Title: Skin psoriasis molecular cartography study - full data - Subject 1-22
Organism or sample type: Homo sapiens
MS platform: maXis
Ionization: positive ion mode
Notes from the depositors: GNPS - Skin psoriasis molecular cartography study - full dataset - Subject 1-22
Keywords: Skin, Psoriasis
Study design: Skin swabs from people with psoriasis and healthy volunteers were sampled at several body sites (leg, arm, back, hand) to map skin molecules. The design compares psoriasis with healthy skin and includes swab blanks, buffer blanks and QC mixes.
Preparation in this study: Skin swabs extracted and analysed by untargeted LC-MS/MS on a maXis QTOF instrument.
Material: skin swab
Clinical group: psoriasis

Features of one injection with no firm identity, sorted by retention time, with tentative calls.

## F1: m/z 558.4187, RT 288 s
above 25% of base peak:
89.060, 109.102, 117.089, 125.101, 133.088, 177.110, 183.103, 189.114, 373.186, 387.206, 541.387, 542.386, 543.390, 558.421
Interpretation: Tentative composition C27H60NO10+. This scan alone may not settle the call.

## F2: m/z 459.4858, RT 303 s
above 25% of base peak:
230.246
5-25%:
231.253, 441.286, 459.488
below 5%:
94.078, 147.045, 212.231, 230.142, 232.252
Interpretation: Tentative composition C28H63N2O2+. This scan alone may not settle the call.
Peaks:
  230.246 = C14H32NO+
  459.488 = precursor

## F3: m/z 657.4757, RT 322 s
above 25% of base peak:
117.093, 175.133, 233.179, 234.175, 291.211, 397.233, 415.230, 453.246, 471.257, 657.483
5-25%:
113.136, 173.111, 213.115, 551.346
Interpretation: Tentative composition C33H69O12+. This scan alone may not settle the call. Some main peaks are unassigned, so the spectrum may be mixed.

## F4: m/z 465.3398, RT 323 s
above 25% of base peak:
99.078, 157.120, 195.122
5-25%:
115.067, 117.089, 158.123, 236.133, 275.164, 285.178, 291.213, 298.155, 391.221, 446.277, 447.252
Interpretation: Tentative composition C24H49O8+. This scan alone may not settle the call. Some main peaks are unassigned, so the spectrum may be mixed.

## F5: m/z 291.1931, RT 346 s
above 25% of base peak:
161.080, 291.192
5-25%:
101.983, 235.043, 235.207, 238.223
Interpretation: The ion is C16H28NaO3+. Another ion of the same compound would help confirm this.

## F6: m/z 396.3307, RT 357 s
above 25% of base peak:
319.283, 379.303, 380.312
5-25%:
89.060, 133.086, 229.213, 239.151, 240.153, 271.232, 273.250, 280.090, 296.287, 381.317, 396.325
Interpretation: C20H46NO6+; most likely C20H42O6 as [M+NH4]+. No structure assigned. This scan alone may not settle the call.
Ranked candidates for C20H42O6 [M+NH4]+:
  2-[2-[2-[2-(2-decoxyethoxy)ethoxy]ethoxy]ethoxy]ethanol, CCCCCCCCCCOCCOCCOCCOCCOCCO: 0.28
  CC(C)CCCCCCCOCCOCCOCCOCCOCCO: 0.09
  CCCCCCC(C)CCOCCOCCOCCOCCOCCO: 0.04
  CCCCC(C)CCCCOCCOCCOCCOCCOCCO: 0.04
  CCCCCCCC(C)COCCOCCOCCOCCOCCO: 0.04
  something else: 0.51
Peaks:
  89.060 = C4H9O2+
  133.086 = C6H13O3+
  319.283 = C18H39O4+ (loss of C2H7NO2)
  379.303 = C20H43O6+ (loss of NH3)

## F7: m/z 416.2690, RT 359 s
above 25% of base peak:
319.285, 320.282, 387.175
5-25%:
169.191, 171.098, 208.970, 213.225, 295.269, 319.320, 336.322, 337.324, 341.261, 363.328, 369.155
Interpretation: Tentative composition C18H42NO7S+. This scan alone may not settle the call.

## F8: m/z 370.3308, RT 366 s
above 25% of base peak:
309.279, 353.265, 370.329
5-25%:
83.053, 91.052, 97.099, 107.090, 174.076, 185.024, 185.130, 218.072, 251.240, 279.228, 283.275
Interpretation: Tentative composition C22H44NO3+.

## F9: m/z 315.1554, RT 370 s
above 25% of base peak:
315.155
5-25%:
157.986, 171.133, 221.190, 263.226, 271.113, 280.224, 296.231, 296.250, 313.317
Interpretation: The ion is C17H24NaO4+. Another ion of the same compound would help confirm this. Some main peaks are unassigned, so the spectrum may be mixed.

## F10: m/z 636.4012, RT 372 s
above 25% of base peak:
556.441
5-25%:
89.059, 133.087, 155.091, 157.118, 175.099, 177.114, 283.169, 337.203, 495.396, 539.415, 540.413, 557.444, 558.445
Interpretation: Tentative composition C28H62NO12S+. This scan alone may not settle the call.

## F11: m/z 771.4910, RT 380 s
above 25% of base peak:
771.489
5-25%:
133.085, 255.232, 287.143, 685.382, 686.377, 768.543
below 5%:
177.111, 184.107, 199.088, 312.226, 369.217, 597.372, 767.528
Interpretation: Tentatively CCCCCCCCCc1ccc(OCCOCCOCCOCCOCCOCCOCCOCCOCCOCCOCCOCCO)cc1 (C39H72O13, [M+Na]+). Another ion of the same compound would help confirm this.
Peaks:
  133.085 = C6H13O3+
  177.111 = C8H17O4+
  255.232 = C16H31O2+
  287.143 = C21H19O+
  685.382 = C33H58NaO13+ (loss of C6H14)
  771.489 = precursor

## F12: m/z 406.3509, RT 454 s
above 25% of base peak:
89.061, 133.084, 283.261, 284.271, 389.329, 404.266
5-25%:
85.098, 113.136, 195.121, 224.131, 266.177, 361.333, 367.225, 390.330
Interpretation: Tentative composition C22H48NO5+. Some main peaks are unassigned, so the spectrum may be mixed.

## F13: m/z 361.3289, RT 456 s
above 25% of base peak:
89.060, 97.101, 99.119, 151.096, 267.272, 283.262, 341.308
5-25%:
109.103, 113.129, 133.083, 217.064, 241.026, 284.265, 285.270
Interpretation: Fragments with one fitting formula: 97.101 C7H13+, 89.060 C4H9O2+. Often a marker: 89.060 (polyethylene glycol unit); isomers are possible. Formula: undetermined. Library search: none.

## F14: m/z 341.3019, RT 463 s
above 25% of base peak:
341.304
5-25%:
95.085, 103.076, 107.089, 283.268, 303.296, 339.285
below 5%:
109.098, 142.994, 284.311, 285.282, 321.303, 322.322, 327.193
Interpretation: Tentative composition C21H41O3+. This scan alone may not settle the call.

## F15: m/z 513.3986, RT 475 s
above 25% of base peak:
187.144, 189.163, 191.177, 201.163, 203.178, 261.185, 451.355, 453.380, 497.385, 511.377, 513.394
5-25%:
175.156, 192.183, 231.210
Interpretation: Neutral losses: C2H4O2 to 453.380. Formula: undetermined. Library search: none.

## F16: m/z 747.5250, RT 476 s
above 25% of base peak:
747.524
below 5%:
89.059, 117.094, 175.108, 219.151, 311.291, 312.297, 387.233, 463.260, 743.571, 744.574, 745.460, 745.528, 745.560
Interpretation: The ion is C38H76NaO12+. Another ion of the same compound would help confirm this.

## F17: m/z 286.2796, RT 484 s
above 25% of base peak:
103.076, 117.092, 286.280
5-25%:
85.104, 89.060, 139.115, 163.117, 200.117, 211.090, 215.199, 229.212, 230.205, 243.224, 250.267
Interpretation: Formula: undetermined. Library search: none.

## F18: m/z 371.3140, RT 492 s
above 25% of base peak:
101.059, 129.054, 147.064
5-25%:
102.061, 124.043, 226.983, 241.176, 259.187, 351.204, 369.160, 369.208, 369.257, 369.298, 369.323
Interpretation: The ion is C22H43O4+. This scan alone may not settle the call.
Peaks:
  101.059 = C5H9O2+
  129.054 = C6H9O3+
  147.064 = C6H11O4+

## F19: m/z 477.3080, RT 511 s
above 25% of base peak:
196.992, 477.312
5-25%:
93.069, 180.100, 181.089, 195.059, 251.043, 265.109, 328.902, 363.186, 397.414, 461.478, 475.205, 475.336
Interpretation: Tentative composition C26H47NaO4P+. This scan alone may not settle the call.

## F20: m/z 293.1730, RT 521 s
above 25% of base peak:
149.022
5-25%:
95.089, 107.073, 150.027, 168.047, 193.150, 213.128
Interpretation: Tentative composition C17H25O4+. This scan alone may not settle the call.
Ranked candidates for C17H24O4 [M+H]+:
  monoisononyl phthalate, CC(C)CCCCCCOC(=O)c1ccccc1C(=O)O: 0.04
  2-[(3S)-2-methyloctan-3-yl]oxycarbonylbenzoic acid, CCCCCC(OC(=O)c1ccccc1C(=O)O)C(C)C: 0.03
  2-nonan-3-yloxycarbonylbenzoic acid, CCCCCCC(CC)OC(=O)c1ccccc1C(=O)O: 0.03
  2-{[(3-ethylheptan-2-yl)oxy]carbonyl}benzoic acid, CCCCC(CC)C(C)OC(=O)c1ccccc1C(=O)O: 0.03
  something else: 0.87
Peaks:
  149.022 = C8H5O3+
  213.128 = C15H17O+ (loss of C2H8O3)

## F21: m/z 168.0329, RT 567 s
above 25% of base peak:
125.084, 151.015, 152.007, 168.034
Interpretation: Tentative composition C5H6N5S+. This scan alone may not settle the call.

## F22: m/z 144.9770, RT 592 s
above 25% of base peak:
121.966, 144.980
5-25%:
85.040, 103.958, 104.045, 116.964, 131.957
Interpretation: Reads as inorganic or metal-containing ion. This scan alone may not settle the call.
